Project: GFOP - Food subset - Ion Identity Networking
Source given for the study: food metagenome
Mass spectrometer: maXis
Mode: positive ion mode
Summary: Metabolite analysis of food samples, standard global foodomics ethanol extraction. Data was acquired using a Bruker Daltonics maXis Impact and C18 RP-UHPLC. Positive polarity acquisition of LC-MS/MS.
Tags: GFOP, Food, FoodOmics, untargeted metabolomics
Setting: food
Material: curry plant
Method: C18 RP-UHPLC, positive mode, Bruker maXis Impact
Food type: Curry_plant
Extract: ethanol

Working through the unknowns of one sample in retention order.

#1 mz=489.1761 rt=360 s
155.0706 → 218 / 167.0716 → 225 / 179.0701 → 91 [C10H11O3+] / 231.0663 → 167 [C13H11O4+] / 243.0648 → 74 [C14H11O4+] / 263.0923 → 156 [C14H15O5+] / 287.0916 → 215 [C16H15O5+] / 305.1025 → 1000 [C16H17O6+] / 306.1070 → 203 / 317.1024 → 341 [C17H17O6+]
Annotation: Likely formula C25H28O10 ([M+H]+, ion C25H29O10+). (p = 0.82)

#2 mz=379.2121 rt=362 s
167.0707 → 1000 / 168.0741 → 95 / 194.1305 → 162 [C12H18O2+•] / 195.1018 → 718 [C11H15O3+] / 195.1376 → 141 [C12H19O2+] / 196.1050 → 95 / 223.0975 → 542 [C12H15O4+] / 224.1018 → 76 / 361.2017 → 281 [C21H29O5+ loss of H2O] / 377.2323 → 159
Annotation: Likely formula C21H30O6 ([M+H]+, ion C21H31O6+). (p = 0.80)

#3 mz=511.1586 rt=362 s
167.0730 → 99 / 177.0552 → 50 [C10H9O3+] / 203.0326 → 47 [C9H8NaO4+] / 209.1532 → 77 [C13H21O2+] / 305.1029 → 50 [C16H17O6+] / 327.0853 → 135 / 345.0952 → 1000 [C16H18NaO7+] / 346.0978 → 238 / 357.0938 → 110 [C17H18NaO7+] / 511.1572 → 225 [C25H28NaO10+ precursor]
Annotation: Tentative composition C25H28NaO10+. (p = 0.74)

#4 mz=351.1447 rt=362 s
147.0824 → 43 / 203.0710 → 1000 [C12H11O3+] / 204.0770 → 184 / 221.0804 → 375 [C12H13O4+] / 222.0865 → 41 / 231.0658 → 211 [C13H11O4+] / 249.0759 → 325 [C13H13O5+] / 277.0687 → 75 / 295.0830 → 287 [C14H15O7+ loss of C4H8] / 296.0839 → 45
Annotation: Tentative composition C18H23O7+. (p = 0.79).
Candidates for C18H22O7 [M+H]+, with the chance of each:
  CCOC(=O)C1(C(=O)OCC)CC(=O)c2c(OC)ccc(OC)c2C1: 12%
  other: 88%

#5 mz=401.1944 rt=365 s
167.0710 → 84 / 189.0535 → 45 [C9H10NaO3+] / 235.1317 → 62 [C12H20NaO3+] / 257.1154 → 25 [C14H18NaO3+] / 275.1270 → 46 / 289.1404 → 41 [C15H22NaO4+] / 301.1048 → 189 [C15H18NaO5+] / 302.1084 → 34 / 357.2060 → 24 [C20H30NaO4+ loss of CO2] / 401.1944 → 1000 [C21H30NaO6+ precursor]
Annotation: Likely formula C21H30O6 ([M+Na]+, ion C21H30NaO6+). (p = 0.89)

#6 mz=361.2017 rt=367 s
166.1002 → 128 [C10H14O2+•] / 167.0705 → 773 / 179.1078 → 280 [C11H15O2+] / 193.1211 → 163 / 194.1314 → 847 [C12H18O2+•] / 195.1007 → 223 / 195.1377 → 657 [C12H19O2+] / 196.1430 → 126 / 249.1102 → 143 / 361.2024 → 1000 [C21H29O5+ precursor]
Annotation: Likely formula C21H28O5 ([M+H]+, ion C21H29O5+). (p = 0.87)

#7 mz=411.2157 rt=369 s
155.0694 → 37 / 167.0699 → 79 / 249.1120 → 44 [C14H17O4+] / 289.1400 → 32 [C15H22NaO4+] / 297.0751 → 36 [C15H14NaO5+] / 411.2157 → 1000 [C23H32NaO5+ precursor]
Annotation: Tentative composition C23H32NaO5+. (p = 0.57)

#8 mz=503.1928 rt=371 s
155.0694 → 284 / 167.0701 → 482 / 181.0498 → 85 [C9H9O4+] / 193.0882 → 96 / 231.0674 → 91 / 277.1091 → 146 [C15H17O5+] / 301.1084 → 282 [C17H17O5+] / 319.1186 → 1000 [C17H19O6+] / 320.1208 → 168 / 331.1175 → 360 [C18H19O6+]
Annotation: Tentative composition C26H31O10+. (p = 0.59)

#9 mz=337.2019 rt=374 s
127.0392 → 23 / 139.0757 → 49 [C8H11O2+] / 155.0707 → 147 / 167.0709 → 1000 / 168.0743 → 86 / 181.0868 → 32 / 195.1023 → 470 [C11H15O3+] / 196.1054 → 48 / 223.0974 → 155 [C12H15O4+] / 253.1445 → 77 [C14H21O4+ loss of C5H8O]
Annotation: Likely formula C19H28O5 ([M+H]+, ion C19H29O5+). (p = 0.71)

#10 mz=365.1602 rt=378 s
139.0764 → 92 [C8H11O2+] / 145.1017 → 69 [C11H13+] / 167.0716 → 645 / 217.0870 → 1000 [C13H13O3+] / 218.0896 → 110 / 235.0971 → 330 [C13H15O4+] / 245.0788 → 78 / 249.1129 → 104 [C14H17O4+] / 263.0897 → 164 / 309.0980 → 236 [C15H17O7+ loss of C4H8]
Annotation: Tentative composition C19H25O7+. (p = 0.83)

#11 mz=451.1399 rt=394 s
155.0713 → 57 / 167.0709 → 122 / 270.0530 → 233 [C15H10O5+•] / 271.0567 → 41 / 285.0764 → 1000 [C16H13O5+] / 286.0801 → 187 / 297.0764 → 872 [C17H13O5+] / 298.0800 → 165 / 365.0667 → 31 / 451.1396 → 105 [C25H23O8+ precursor]
Annotation: Tentative composition C25H23O8+. (p = 0.51)

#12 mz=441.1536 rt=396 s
167.0711 → 902 / 181.0490 → 192 [C9H9O4+] / 190.0598 → 279 [C9H11NaO3+•] / 195.1027 → 571 [C11H15O3+] / 223.0969 → 1000 [C12H15O4+] / 224.1010 → 187 / 309.1696 → 199 / 372.0826 → 302 [C17H17NaO8+•] / 375.2169 → 732 / 376.2183 → 286
Annotation: Tentative composition C22H26NaO8+. (p = 0.84)

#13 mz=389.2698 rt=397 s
139.0757 → 74 [C8H11O2+] / 167.0709 → 1000 / 168.0743 → 93 / 175.0394 → 44 [C10H7O3+] / 193.0500 → 514 [C10H9O4+] / 194.0532 → 43 / 195.1022 → 98 [C11H15O3+] / 221.0448 → 243 / 223.0968 → 67 [C12H15O4+] / 267.0506 → 228
Annotation: Tentative composition C24H37O4+. (p = 0.83)

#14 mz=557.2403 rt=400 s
155.0728 → 59 / 167.0713 → 1000 / 168.0750 → 105 / 205.1970 → 59 / 217.1963 → 47 [C16H25+] / 221.0442 → 52 [C11H9O5+] / 267.0486 → 99 / 291.1967 → 54 [C18H27O3+] / 371.2589 → 159 / 537.3217 → 64
Annotation: Tentative composition C30H37O10+. (p = 0.59)

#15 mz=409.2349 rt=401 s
167.0690 → 161 / 181.0868 → 1000 [C10H13O3+] / 182.0884 → 100 / 195.1018 → 163 [C11H15O3+] / 208.1451 → 140 / 209.1182 → 615 [C12H17O3+] / 209.1540 → 153 [C13H21O2+] / 237.1130 → 732 [C13H17O4+] / 238.1172 → 123 / 389.2332 → 362
Annotation: Likely formula C24H34O4 ([M+Na]+, ion C24H34NaO4+). This ion alone may not settle the call. (p = 0.74)

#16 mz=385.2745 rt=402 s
135.0803 → 63 [C9H11O+] / 139.0753 → 62 [C8H11O2+] / 141.0546 → 94 [C7H9O3+] / 149.1328 → 62 [C11H17+] / 167.0712 → 1000 / 168.0736 → 80 / 181.0506 → 187 / 181.0868 → 677 [C10H13O3+] / 182.0896 → 62 / 193.0497 → 77
Annotation: Tentative composition C25H37O3+. (p = 0.81)

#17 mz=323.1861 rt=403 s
139.0761 → 52 [C8H11O2+] / 155.0696 → 91 / 167.0707 → 1000 / 168.0742 → 50 / 181.0880 → 36 / 195.1024 → 478 [C11H15O3+] / 209.1181 → 37 / 223.0992 → 175 / 224.1024 → 30 / 237.1098 → 28
Annotation: Likely formula C18H26O5 ([M+H]+, ion C18H27O5+). (p = 0.87)

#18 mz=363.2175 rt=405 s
139.0752 → 175 [C8H11O2+] / 153.0575 → 66 / 155.0706 → 112 / 167.0703 → 1000 / 168.0749 → 45 / 194.1314 → 131 [C12H18O2+•] / 195.1392 → 108 [C12H19O2+] / 221.1594 → 63 / 235.1329 → 42 [C14H19O3+] / 361.2087 → 105
Annotation: Tentative composition C21H31O5+. (p = 0.88)

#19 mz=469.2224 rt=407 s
155.0702 → 1000 / 156.0759 → 99 / 167.0702 → 476 / 181.0496 → 699 [C9H9O4+] / 193.0506 → 320 [C10H9O4+] / 221.0795 → 111 / 235.0974 → 181 [C13H15O4+] / 247.0971 → 201 [C14H15O4+] / 315.1589 → 156 [C19H23O4+] / 347.1130 → 521 [C18H19O7+]
Annotation: Likely formula C27H32O7 ([M+H]+, ion C27H33O7+). (p = 0.80)

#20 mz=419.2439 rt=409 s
147.1180 → 47 [C11H15+] / 167.0710 → 127 / 181.0868 → 450 [C10H13O3+] / 192.1158 → 54 / 195.1019 → 50 [C11H15O3+] / 221.1542 → 1000 [C14H21O2+] / 222.1571 → 151 / 253.1079 → 72 [C13H17O5+] / 416.2154 → 44 / 419.2436 → 304 [C24H35O6+ precursor]
Annotation: Tentative composition C24H35O6+. (p = 0.68)

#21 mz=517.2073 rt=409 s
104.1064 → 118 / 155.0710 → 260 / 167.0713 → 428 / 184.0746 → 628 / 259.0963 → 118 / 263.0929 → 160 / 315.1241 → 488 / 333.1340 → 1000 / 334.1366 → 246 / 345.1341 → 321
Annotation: By mass alone: 104.1064 C5H14NO+.

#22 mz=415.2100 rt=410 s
167.0689 → 67 / 181.0868 → 292 [C10H13O3+] / 195.1007 → 70 [C9H16NaO3+] / 221.1536 → 90 [C14H21O2+] / 249.1471 → 87 [C13H22NaO3+] / 275.1269 → 355 / 301.1058 → 116 [C15H18NaO5+] / 373.1984 → 411 [C20H30NaO5+ loss of C2H2O] / 374.2063 → 72 [C20H31NaO5+•] / 415.2103 → 1000 [C22H32NaO6+ precursor]
Annotation: Tentative composition C22H32NaO6+. (p = 0.70)

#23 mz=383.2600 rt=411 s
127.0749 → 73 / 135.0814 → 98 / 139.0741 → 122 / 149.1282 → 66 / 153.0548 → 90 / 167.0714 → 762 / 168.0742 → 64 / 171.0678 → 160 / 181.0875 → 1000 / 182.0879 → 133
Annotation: Tentative composition C25H35O3+.

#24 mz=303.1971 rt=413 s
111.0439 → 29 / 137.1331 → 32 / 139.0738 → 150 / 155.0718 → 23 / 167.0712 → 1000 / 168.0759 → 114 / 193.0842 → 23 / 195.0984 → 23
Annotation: Likely formula C19H26O3 ([M+H]+, ion C19H27O3+). (p = 0.71).
Candidates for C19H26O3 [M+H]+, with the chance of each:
  COc1cc2c(cc1OC)OC1(C=CC(C(C)C)CC1)CC2: 14%
  other: 86%

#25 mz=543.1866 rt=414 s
139.0765 → 163 [C8H11O2+] / 155.0707 → 261 / 167.0709 → 703 / 181.0509 → 193 [C9H9O4+] / 193.0503 → 1000 [C10H9O4+] / 205.0499 → 782 [C11H9O4+] / 217.0502 → 835 [C12H9O4+] / 223.1337 → 227 [C13H19O3+] / 359.1137 → 578 [C19H19O7+] / 371.1139 → 689 [C20H19O7+]
Annotation: Likely formula C28H30O11 ([M+H]+, ion C28H31O11+). (p = 0.76)

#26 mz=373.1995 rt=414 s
139.0760 → 119 [C8H11O2+] / 153.0571 → 77 / 155.0705 → 270 / 167.0714 → 1000 / 168.0734 → 144 / 193.1253 → 77 / 205.2004 → 66 / 208.1468 → 241 [C13H20O2+•] / 209.1537 → 156 [C13H21O2+] / 373.1995 → 891 [C20H30NaO5+ precursor]
Annotation: Likely formula C20H30O5 ([M+Na]+, ion C20H30NaO5+). This ion alone may not settle the call. (p = 0.88)

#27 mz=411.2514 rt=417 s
167.0710 → 68 / 181.0869 → 73 [C10H13O3+] / 189.0524 → 473 [C9H10NaO3+] / 195.1040 → 153 / 207.0632 → 80 [C9H12NaO4+] / 245.1869 → 102 [C15H26NaO+] / 251.1296 → 54 [C14H19O4+] / 275.1276 → 65 / 373.1992 → 240 / 411.2521 → 1000 [C24H36NaO4+ precursor]
Annotation: Tentative composition C24H36NaO4+. (p = 0.59)

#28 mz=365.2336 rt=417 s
139.0393 → 82 [C7H7O3+] / 167.0713 → 311 / 181.0878 → 135 / 183.1020 → 152 [C10H15O3+] / 195.1028 → 1000 [C11H15O3+] / 196.1048 → 107 / 209.1173 → 62 [C12H17O3+] / 223.1321 → 312 [C13H19O3+] / 251.1279 → 230 [C14H19O4+] / 281.1766 → 147 [C16H25O4+ loss of C5H8O]
Annotation: Tentative composition C21H33O5+. (p = 0.86)

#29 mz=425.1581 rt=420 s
155.0710 → 955 / 167.0708 → 1000 / 181.0499 → 502 [C9H9O4+] / 255.0172 → 321 / 259.0954 → 512 [C13H16NaO4+] / 273.0299 → 425 / 311.0805 → 219 / 341.0900 → 261 / 421.0780 → 231 / 425.1581 → 258 [C22H26NaO7+ precursor]
Annotation: Tentatively Arzanol, CCc1oc(=O)c(Cc2c(O)c(CC=C(C)C)c(O)c(C(C)=O)c2O)c(O)c1C or a related isomer (C22H26O7, [M+Na]+). Class: Organooxygen compounds. This ion alone may not settle the call. (p = 0.59)

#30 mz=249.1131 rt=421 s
137.0174 → 180 / 146.0235 → 76 / 147.0440 → 171 [C9H7O2+] / 165.0575 → 76 / 167.0696 → 181 / 175.0395 → 1000 [C10H7O3+ loss of C4H10O] / 176.0434 → 89 / 193.0505 → 979 [C10H9O4+ loss of C4H8] / 211.0455 → 86 / 237.0065 → 77
Annotation: Tentative composition C14H17O4+. Possibly formed in the source. (p = 0.52)

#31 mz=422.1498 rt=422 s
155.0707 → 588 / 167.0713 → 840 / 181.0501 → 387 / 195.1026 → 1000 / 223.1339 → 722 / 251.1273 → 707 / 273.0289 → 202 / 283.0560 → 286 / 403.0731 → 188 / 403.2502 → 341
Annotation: Unknown.

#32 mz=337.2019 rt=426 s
113.0602 → 24 / 139.0745 → 49 / 155.0709 → 172 / 167.0709 → 1000 / 168.0740 → 86 / 195.1023 → 412 [C11H15O3+] / 196.1068 → 44 / 223.0978 → 180 [C12H15O4+] / 224.0985 → 28 / 253.1434 → 91 [C14H21O4+ loss of C5H8O]
Annotation: Likely formula C19H28O5 ([M+H]+, ion C19H29O5+). (p = 0.71)

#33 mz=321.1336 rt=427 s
127.0748 → 49 [C7H11O2+] / 135.0791 → 55 / 141.0552 → 1000 [C7H9O3+] / 142.0596 → 54 / 153.0557 → 213 [C8H9O3+] / 154.0596 → 43 / 167.0718 → 30 / 169.0869 → 855 [C9H13O3+] / 170.0885 → 91 / 181.0857 → 350 [C10H13O3+]
Annotation: Likely formula C17H20O6 ([M+H]+, ion C17H21O6+). (p = 0.73).
Candidates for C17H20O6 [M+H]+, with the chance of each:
  4-[3-(4-hydroxy-2-methoxyphenoxy)propoxy]-3-methoxyphenol, COc1cc(O)ccc1OCCCOc1ccc(O)cc1OC: 11%
  Bussealin A, COc1ccc(CCCc2cc(O)c(OC)c(O)c2)c(O)c1O: 3%
  other: 86%

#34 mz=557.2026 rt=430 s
155.0708 → 209 / 167.0708 → 606 / 181.0865 → 334 [C10H13O3+] / 193.0503 → 1000 [C10H9O4+] / 205.0502 → 957 [C11H9O4+] / 217.0504 → 961 [C12H9O4+] / 359.1136 → 452 [C19H19O7+] / 371.1127 → 490 [C20H19O7+] / 373.1291 → 333 [C20H21O7+] / 385.1284 → 414 [C21H21O7+]
Annotation: Tentative composition C29H33O11+. (p = 0.61)
